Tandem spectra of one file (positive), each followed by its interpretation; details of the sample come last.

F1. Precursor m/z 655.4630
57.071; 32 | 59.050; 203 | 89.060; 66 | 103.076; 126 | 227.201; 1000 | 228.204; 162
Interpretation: Tentatively CCCCCCCCCCCC(=O)OCCOCCOCCOCCOCCOCCOCCOCCOCCOCCOC or a related isomer (C33H66O12, [M+H]+). Retention time: 27.2 min.
Assigned peaks: m/z 227.201 C14H27O2+; m/z 103.076 C5H11O2+; m/z 89.060 C4H9O2+; m/z 59.050 C3H7O+
Structure candidates for C33H66O12 [M+H]+, most likely first: 0.57 CCCCCCCCCCCC(=O)OCCOCCOCCOCCOCCOCCOCCOCCOCCOCCOC; 0.43 something else

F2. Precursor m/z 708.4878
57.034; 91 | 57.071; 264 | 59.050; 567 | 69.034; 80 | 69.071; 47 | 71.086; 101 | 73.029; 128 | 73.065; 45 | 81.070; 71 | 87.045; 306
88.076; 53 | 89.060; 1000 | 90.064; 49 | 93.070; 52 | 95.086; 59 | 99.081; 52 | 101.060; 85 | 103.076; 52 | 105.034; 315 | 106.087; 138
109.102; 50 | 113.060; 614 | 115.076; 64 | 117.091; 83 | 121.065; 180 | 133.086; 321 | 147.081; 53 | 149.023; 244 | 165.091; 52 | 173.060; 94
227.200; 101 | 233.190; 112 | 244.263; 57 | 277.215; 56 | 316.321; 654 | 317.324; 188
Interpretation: Ion formula probably C36H70NO12+. Retention time: 27.3 min.
Assigned peaks: m/z 316.321 C19H42NO2+; m/z 277.215 C18H29O2+; m/z 244.263 C15H34NO+; m/z 233.190 C16H25O+; m/z 227.200 C14H27O2+; m/z 165.091 C10H13O2+; m/z 147.081 C10H11O+; m/z 121.065 C8H9O+; m/z 117.091 C6H13O2+; m/z 115.076 C6H11O2+; m/z 113.060 C6H9O2+; m/z 109.102 C8H13+; m/z 105.034 C7H5O+; m/z 103.076 C5H11O2+; m/z 101.060 C5H9O2+; m/z 99.081 C6H11O+; m/z 95.086 C7H11+; m/z 93.070 C7H9+; m/z 89.060 C4H9O2+; m/z 87.045 C4H7O2+; m/z 81.070 C6H9+; m/z 73.065 C4H9O+; m/z 73.029 C3H5O2+; m/z 71.086 C5H11+; m/z 69.071 C5H9+; m/z 69.034 C4H5O+; m/z 59.050 C3H7O+; m/z 57.071 C4H9+; m/z 57.034 C3H5O+

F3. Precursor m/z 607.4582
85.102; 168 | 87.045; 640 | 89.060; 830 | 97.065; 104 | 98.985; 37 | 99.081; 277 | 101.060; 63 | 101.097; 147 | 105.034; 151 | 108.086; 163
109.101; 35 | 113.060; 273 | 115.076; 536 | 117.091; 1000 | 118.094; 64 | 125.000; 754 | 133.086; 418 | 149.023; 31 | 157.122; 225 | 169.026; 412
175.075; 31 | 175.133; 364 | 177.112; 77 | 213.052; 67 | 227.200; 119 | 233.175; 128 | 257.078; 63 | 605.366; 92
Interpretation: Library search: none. No formula scored well. By mass alone: 89.060 C4H9O2+, 87.045 C4H7O2+, 85.102 C6H13+. Often a marker: 89.060 (polyethylene glycol unit); isomers are possible. Retention time: 27.3 min.

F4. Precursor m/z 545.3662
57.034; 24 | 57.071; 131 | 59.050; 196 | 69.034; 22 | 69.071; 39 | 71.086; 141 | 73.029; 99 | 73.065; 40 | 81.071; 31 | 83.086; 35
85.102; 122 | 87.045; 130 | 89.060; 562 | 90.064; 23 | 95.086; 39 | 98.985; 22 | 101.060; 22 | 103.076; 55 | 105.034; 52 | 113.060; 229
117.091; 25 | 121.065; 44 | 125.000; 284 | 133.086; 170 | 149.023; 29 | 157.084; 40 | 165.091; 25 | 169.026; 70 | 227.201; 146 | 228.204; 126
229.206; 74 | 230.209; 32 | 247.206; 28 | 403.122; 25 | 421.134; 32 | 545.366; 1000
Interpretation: Tentatively CCCCCCCCCCCC(=O)OCCOCCOCCOCCOCCOCCOCCOC or a related isomer (C27H54O9, [M+Na]+). Likely class: Fatty Acyls. Another ion of the same compound would help confirm this. Retention time: 27.4 min.
Assigned peaks: m/z 545.366 C27H54NaO9+ (precursor); m/z 227.201 C14H27O2+; m/z 157.084 C6H14NaO3+; m/z 121.065 C8H9O+; m/z 117.091 C6H13O2+; m/z 113.060 C6H9O2+; m/z 105.034 C7H5O+; m/z 103.076 C5H11O2+; m/z 95.086 C7H11+; m/z 89.060 C4H9O2+; m/z 87.045 C4H7O2+; m/z 85.102 C6H13+; m/z 83.086 C6H11+; m/z 81.071 C6H9+; m/z 73.065 C4H9O+; m/z 73.029 C3H5O2+; m/z 71.086 C5H11+; m/z 69.071 C5H9+; m/z 59.050 C3H7O+; m/z 57.071 C4H9+; m/z 57.034 C3H5O+

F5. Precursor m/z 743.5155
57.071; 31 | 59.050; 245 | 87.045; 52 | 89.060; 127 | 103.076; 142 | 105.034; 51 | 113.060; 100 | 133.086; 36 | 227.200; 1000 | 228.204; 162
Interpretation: Tentatively CCCCCCCCCCCC(=O)OCCOCCOCCOCCOCCOCCOCCOCCOCCOCCOCCOCCOC or a related isomer (C37H74O14, [M+H]+). Retention time: 27.4 min.
Assigned peaks: m/z 227.200 C14H27O2+; m/z 113.060 C6H9O2+; m/z 105.034 C7H5O+; m/z 103.076 C5H11O2+; m/z 89.060 C4H9O2+; m/z 87.045 C4H7O2+; m/z 59.050 C3H7O+
Structure candidates for C37H74O14 [M+H]+, most likely first: 0.62 CCCCCCCCCCCC(=O)OCCOCCOCCOCCOCCOCCOCCOCCOCCOCCOCCOCCOC; 0.38 something else

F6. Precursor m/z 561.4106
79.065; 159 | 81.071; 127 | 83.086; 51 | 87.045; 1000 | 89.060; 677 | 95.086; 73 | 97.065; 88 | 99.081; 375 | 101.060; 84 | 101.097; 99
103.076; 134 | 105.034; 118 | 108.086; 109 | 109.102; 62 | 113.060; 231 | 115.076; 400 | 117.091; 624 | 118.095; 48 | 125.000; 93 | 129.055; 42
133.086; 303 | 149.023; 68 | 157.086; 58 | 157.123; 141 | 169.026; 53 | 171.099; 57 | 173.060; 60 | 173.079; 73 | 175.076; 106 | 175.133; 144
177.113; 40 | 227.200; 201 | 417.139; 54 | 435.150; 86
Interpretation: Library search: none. Ranked ion formulas (unconfirmed): C29H57N2O8+ (score 0.14, explains 89%). By mass alone: 89.060 C4H9O2+, 87.045 C4H7O2+, 83.086 C6H11+, 81.071 C6H9+. Often a marker: 89.060 (polyethylene glycol unit); isomers are possible. Retention time: 27.4 min.

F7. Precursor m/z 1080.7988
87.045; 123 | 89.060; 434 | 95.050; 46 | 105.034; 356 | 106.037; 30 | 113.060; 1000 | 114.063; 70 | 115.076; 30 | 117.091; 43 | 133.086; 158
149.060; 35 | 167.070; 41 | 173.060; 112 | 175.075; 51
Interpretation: Ion formula probably C54H114NO19+. The call may need more than this one scan. Retention time: 27.4 min.
Assigned peaks: m/z 175.075 C11H11O2+; m/z 167.070 C9H11O3+; m/z 117.091 C6H13O2+; m/z 113.060 C6H9O2+; m/z 105.034 C7H5O+; m/z 95.050 C6H7O+; m/z 89.060 C4H9O2+; m/z 87.045 C4H7O2+
Structure candidates for C54H110O19 [M+NH4]+, most likely first: 0.20 CCCCCCCCCCCCCCCCCCOCCOCCOCCOCCOCCOCCOCCOCCOCCOCCOCCOCCOCCOCCOCCOCCOCCOCCO; 0.80 something else

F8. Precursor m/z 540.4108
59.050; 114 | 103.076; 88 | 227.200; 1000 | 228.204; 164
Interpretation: Tentatively CCCCCCCCCCCC(=O)OCCOCCOCCOCCOCCOCCOCCOC or a related isomer (C27H54O9, [M+NH4]+). Likely class: Fatty Acyls. Retention time: 27.4 min.
Assigned peaks: m/z 227.200 C14H27O2+; m/z 103.076 C5H11O2+; m/z 59.050 C3H7O+
Structure candidates for C27H54O9 [M+NH4]+, most likely first: 0.41 CCCCCCCCCCCC(=O)OCCOCCOCCOCCOCCOCCOCCOC; 0.59 something else

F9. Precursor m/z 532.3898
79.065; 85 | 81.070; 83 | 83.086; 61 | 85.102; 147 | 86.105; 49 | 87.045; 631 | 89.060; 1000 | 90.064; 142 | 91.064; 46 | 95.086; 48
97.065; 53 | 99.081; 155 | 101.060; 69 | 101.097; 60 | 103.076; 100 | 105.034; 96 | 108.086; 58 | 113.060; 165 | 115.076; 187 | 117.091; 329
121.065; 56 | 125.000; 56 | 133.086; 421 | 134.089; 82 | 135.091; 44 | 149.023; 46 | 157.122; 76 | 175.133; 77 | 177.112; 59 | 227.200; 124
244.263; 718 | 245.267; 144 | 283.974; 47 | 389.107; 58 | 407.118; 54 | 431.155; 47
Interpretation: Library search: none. No formula scored well. By mass alone: 89.060 C4H9O2+, 87.045 C4H7O2+, 85.102 C6H13+, 83.086 C6H11+. Often a marker: 89.060 (polyethylene glycol unit); isomers are possible. Retention time: 27.4 min.

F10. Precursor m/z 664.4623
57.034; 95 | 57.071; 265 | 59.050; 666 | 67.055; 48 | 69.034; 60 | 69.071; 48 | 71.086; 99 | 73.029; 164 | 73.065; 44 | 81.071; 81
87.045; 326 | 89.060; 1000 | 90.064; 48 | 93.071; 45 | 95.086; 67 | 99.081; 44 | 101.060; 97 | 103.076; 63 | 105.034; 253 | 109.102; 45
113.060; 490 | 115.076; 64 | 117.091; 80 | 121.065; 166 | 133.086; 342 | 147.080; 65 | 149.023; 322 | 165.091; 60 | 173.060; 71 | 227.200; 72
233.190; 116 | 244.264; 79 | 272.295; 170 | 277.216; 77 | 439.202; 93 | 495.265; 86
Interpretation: Ion formula probably C34H66NO11+. The call may need more than this one scan. Retention time: 27.4 min.
Assigned peaks: m/z 277.216 C18H29O2+; m/z 272.295 C17H38NO+; m/z 244.264 C15H34NO+; m/z 233.190 C16H25O+; m/z 227.200 C14H27O2+; m/z 165.091 C10H13O2+; m/z 147.080 C10H11O+; m/z 121.065 C8H9O+; m/z 117.091 C6H13O2+; m/z 115.076 C6H11O2+; m/z 113.060 C6H9O2+; m/z 109.102 C8H13+; m/z 105.034 C7H5O+; m/z 103.076 C5H11O2+; m/z 101.060 C5H9O2+; m/z 99.081 C6H11O+; m/z 95.086 C7H11+; m/z 93.071 C7H9+; m/z 89.060 C4H9O2+; m/z 87.045 C4H7O2+; m/z 81.071 C6H9+; m/z 73.065 C4H9O+; m/z 73.029 C3H5O2+; m/z 71.086 C5H11+; m/z 69.071 C5H9+; m/z 69.034 C4H5O+; m/z 67.055 C5H7+; m/z 59.050 C3H7O+; m/z 57.071 C4H9+; m/z 57.034 C3H5O+
Structure candidates for C34H62O11 [M+NH4]+, most likely first: 0.15 Oxtoxynol-10, CC(C)(C)CC(C)(C)c1ccc(OCCOCCOCCOCCOCCOCCOCCOCCOCCOCCO)cc1; 0.05 CCCCCCCCc1ccc(OCCOCCOCCOCCOCCOCCOCCOCCOCCOCCO)cc1; 0.80 something else

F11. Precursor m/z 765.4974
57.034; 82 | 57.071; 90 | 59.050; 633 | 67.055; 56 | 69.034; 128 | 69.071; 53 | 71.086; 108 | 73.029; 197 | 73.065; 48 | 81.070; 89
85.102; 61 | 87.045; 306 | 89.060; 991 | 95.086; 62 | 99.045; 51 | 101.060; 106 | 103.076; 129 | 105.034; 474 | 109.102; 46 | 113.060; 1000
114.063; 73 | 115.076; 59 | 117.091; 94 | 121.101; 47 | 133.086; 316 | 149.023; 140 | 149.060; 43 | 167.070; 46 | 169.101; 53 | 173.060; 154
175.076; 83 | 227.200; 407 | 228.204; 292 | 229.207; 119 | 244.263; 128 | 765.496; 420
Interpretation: Tentatively CCCCCCCCCCCC(=O)OCCOCCOCCOCCOCCOCCOCCOCCOCCOCCOCCOCCOC or a related isomer (C37H74O14, [M+Na]+). Likely class: Fatty Acyls. Another ion of the same compound would help confirm this. Retention time: 27.4 min.
Assigned peaks: m/z 765.496 C37H74NaO14+ (precursor); m/z 227.200 C14H27O2+; m/z 167.070 C9H11O3+; m/z 149.060 C9H9O2+; m/z 121.101 C9H13+; m/z 117.091 C6H13O2+; m/z 115.076 C6H11O2+; m/z 113.060 C6H9O2+; m/z 109.102 C8H13+; m/z 105.034 C7H5O+; m/z 103.076 C5H11O2+; m/z 101.060 C5H9O2+; m/z 99.045 C5H7O2+; m/z 95.086 C7H11+; m/z 89.060 C4H9O2+; m/z 87.045 C4H7O2+; m/z 85.102 C6H13+; m/z 81.070 C6H9+; m/z 73.065 C4H9O+; m/z 73.029 C3H5O2+; m/z 71.086 C5H11+; m/z 69.071 C5H9+; m/z 69.034 C4H5O+; m/z 67.055 C5H7+; m/z 59.050 C3H7O+; m/z 57.071 C4H9+; m/z 57.034 C3H5O+

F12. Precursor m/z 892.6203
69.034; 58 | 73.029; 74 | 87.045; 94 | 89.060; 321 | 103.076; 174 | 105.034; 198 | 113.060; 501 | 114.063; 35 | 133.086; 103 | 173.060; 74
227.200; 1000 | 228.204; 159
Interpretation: Tentatively CCCCCCCCCCCC(=O)OCCOCCOCCOCCOCCOCCOCCOCCOCCOCCOCCOCCOCCOCCOCCOC or a related isomer (C43H86O17, [M+NH4]+). Retention time: 27.5 min.
Assigned peaks: m/z 227.200 C14H27O2+; m/z 113.060 C6H9O2+; m/z 105.034 C7H5O+; m/z 103.076 C5H11O2+; m/z 89.060 C4H9O2+; m/z 87.045 C4H7O2+; m/z 73.029 C3H5O2+; m/z 69.034 C4H5O+
Structure candidates for C43H86O17 [M+NH4]+, most likely first: 0.58 CCCCCCCCCCCC(=O)OCCOCCOCCOCCOCCOCCOCCOCCOCCOCCOCCOCCOCCOCCOCCOC; 0.42 something else

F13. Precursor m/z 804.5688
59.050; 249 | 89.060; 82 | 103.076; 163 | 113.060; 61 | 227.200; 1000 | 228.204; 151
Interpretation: [M+NH4]+ of C39H78O15; probably CCCCCCCCCCCC(=O)OCCOCCOCCOCCOCCOCCOCCOCCOCCOCCOCCOCCOCCOC or a near isomer. Retention time: 27.5 min.
Assigned peaks: m/z 227.200 C14H27O2+; m/z 113.060 C6H9O2+; m/z 103.076 C5H11O2+; m/z 89.060 C4H9O2+; m/z 59.050 C3H7O+
Structure candidates for C39H78O15 [M+NH4]+, most likely first: 0.70 CCCCCCCCCCCC(=O)OCCOCCOCCOCCOCCOCCOCCOCCOCCOCCOCCOCCOCCOC; 0.30 something else

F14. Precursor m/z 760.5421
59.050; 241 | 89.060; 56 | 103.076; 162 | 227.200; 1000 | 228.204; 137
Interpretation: Tentatively CCCCCCCCCCCC(=O)OCCOCCOCCOCCOCCOCCOCCOCCOCCOCCOCCOCCOC or a related isomer (C37H74O14, [M+NH4]+). Likely class: Fatty Acyls. Retention time: 27.5 min.
Assigned peaks: m/z 227.200 C14H27O2+; m/z 103.076 C5H11O2+; m/z 89.060 C4H9O2+; m/z 59.050 C3H7O+
Structure candidates for C37H74O14 [M+NH4]+, most likely first: 0.69 CCCCCCCCCCCC(=O)OCCOCCOCCOCCOCCOCCOCCOCCOCCOCCOCCOCCOC; 0.31 something else

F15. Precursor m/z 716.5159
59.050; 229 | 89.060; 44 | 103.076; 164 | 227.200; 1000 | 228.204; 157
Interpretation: Tentatively CCCCCCCCCCCC(=O)OCCOCCOCCOCCOCCOCCOCCOCCOCCOCCOCCOC or a related isomer (C35H70O13, [M+NH4]+). Retention time: 27.5 min.
Assigned peaks: m/z 227.200 C14H27O2+; m/z 103.076 C5H11O2+; m/z 89.060 C4H9O2+; m/z 59.050 C3H7O+
Structure candidates for C35H70O13 [M+NH4]+, most likely first: 0.64 CCCCCCCCCCCC(=O)OCCOCCOCCOCCOCCOCCOCCOCCOCCOCCOCCOC; 0.36 something else

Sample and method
Sample origin: Theonella swinhoei
MS platform: Q Exactive
Sample: strain: yellow chemotype
Study: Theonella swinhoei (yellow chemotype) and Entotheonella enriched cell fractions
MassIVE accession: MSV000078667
